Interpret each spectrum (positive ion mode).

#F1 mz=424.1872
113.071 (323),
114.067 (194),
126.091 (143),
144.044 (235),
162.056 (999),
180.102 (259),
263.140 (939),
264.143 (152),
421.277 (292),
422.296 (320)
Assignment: Tentative composition C23H26N3O5+. tR 247 s.
Assigned peaks: 113.071 C5H9N2O+; 114.067 C4H8N3O+; 126.091 C7H12NO+; 144.044 C9H6NO+; 162.056 C9H8NO2+; 180.102 C10H14NO2+; 263.140 C14H19N2O3+

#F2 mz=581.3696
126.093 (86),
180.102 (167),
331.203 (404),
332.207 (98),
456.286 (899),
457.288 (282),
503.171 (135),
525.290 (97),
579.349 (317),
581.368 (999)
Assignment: Unknown. tR 248 s.

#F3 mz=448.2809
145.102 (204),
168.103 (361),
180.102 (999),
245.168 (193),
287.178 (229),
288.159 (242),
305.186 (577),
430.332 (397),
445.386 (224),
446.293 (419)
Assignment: Tentative composition C24H38N3O5+. tR 267 s.
Assigned peaks: 145.102 C11H13+; 168.103 C9H14NO2+; 180.102 C10H14NO2+; 288.159 C17H22NO3+; 305.186 C17H25N2O3+

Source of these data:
Organism: Homo sapiens
Acquired on: maXis
Preparation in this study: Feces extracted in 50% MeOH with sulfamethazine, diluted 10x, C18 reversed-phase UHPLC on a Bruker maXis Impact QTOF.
Method: C18 RP-UHPLC, Bruker maXis Impact
Material: feces
Extract: 50% methanol
Clinical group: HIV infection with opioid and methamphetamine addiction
Treatment: no buffer
Project: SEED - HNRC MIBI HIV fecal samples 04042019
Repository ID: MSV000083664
